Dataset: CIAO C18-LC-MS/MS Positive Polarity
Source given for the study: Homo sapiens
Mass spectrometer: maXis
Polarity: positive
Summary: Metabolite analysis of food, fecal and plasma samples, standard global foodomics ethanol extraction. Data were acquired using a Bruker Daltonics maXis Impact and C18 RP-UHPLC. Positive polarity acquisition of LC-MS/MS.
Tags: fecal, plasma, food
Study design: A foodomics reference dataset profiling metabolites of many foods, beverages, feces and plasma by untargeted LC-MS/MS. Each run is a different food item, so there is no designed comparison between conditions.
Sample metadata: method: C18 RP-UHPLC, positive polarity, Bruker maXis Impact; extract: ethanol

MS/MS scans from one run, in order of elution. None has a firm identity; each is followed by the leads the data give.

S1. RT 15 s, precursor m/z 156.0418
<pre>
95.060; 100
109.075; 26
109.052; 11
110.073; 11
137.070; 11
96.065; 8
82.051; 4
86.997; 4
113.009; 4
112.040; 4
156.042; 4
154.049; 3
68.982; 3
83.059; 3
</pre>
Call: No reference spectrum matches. No formula scored well.

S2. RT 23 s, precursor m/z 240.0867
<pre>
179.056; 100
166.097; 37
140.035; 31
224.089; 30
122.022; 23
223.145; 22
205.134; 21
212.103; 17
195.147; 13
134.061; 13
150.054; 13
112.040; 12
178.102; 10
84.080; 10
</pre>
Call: Tentative composition C11H14NO5+. The call may need more than this one scan.

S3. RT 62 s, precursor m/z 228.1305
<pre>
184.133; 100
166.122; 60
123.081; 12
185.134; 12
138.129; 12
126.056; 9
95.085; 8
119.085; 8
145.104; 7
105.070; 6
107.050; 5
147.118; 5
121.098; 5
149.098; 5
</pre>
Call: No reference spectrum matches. No formula scored well.

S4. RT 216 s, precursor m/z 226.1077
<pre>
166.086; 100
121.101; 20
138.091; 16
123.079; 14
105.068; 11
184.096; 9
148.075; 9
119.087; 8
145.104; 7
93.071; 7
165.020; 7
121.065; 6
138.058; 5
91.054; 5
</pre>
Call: Tentative composition C11H16NO4+. Estimated probability 0.87.
Assigned peaks: m/z 184.096 C9H14NO3+ (loss of C2H2O); m/z 166.086 C9H12NO2+ (loss of C2H4O2); m/z 148.075 C9H10NO+ (loss of C2H6O3); m/z 138.091 C8H12NO+ (loss of C3H4O3); m/z 121.065 C8H9O+ (loss of C3H7NO3); m/z 91.054 C7H7+ (loss of C4H9NO4)

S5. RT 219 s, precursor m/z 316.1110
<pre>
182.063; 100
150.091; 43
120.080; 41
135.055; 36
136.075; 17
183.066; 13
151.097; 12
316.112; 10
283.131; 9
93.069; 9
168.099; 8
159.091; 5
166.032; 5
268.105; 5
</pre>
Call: [M+H]+ of C16H17N3O2S, probably 5-O-Desmethyl Omeprazole Sulfide, COc1c(C)cnc(CSc2nc3ccc(O)cc3[nH]2)c1C. Likely class: Benzimidazoles. Estimated probability 0.75.
Assigned peaks: m/z 316.112 precursor; m/z 182.063 C9H12NOS+ (piece *SCc1ncc(C)c(OC)c1C); m/z 166.032 C8H8NOS+ (loss of C8H10N2O); m/z 159.091 C10H11N2+ (loss of C6H7NO2S); m/z 150.091 C9H12NO+ (piece *Cc1ncc(C)c(OC)c1C); m/z 136.075 C8H10NO+ (piece *c1ncc(C)c(OC)c1C); m/z 135.055 C7H7N2O+ (piece *c1nc2ccc(O)cc2[nH]1); m/z 120.080 C8H10N+ (loss of C8H8N2O2S); m/z 93.069 C7H9+
Chance of each structure for C16H17N3O2S [M+H]+: 5-O-Desmethyl Omeprazole Sulfide, COc1c(C)cnc(CSc2nc3ccc(O)cc3[nH]2)c1C 0.75; not listed 0.25

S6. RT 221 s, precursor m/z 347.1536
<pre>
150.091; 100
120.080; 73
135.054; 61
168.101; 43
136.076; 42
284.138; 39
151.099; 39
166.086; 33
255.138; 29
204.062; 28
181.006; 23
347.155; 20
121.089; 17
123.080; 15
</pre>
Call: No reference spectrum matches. Tentative formulas, best first: C17H23N4O2S+ (score 0.54, explains 92%). Top candidate: [M+H]+ of C17H22N4O2S. Assuming C17H23N4O2S+: main product ions: 284.138 C16H18N3O2+, 181.006 C7H5N2O2S+, 168.101 C9H14NO2+, 166.086 C9H12NO2+, 150.091 C9H12NO+, 136.076 C8H10NO+, 135.054 C7H7N2O+, 120.080 C8H10N+.

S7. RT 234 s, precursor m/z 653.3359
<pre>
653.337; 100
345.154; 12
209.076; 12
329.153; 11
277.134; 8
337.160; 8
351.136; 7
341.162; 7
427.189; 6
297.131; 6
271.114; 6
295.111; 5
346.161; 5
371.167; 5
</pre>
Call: Tentative composition C28H54NaO15+. This ion alone may not settle the call. Estimated probability 0.69.
Assigned peaks: m/z 653.337 precursor; m/z 371.167 C16H28NaO8+; m/z 346.161 C16H26O8+•; m/z 345.154 C16H25O8+; m/z 329.153 C23H21O2+; m/z 297.131 C13H22NaO6+; m/z 295.111 C22H15O+; m/z 271.114 C11H20NaO6+

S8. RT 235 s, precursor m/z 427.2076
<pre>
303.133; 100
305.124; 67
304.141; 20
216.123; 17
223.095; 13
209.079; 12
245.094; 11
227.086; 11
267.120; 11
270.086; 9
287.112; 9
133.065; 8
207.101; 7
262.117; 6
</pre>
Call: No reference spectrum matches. No formula scored well.
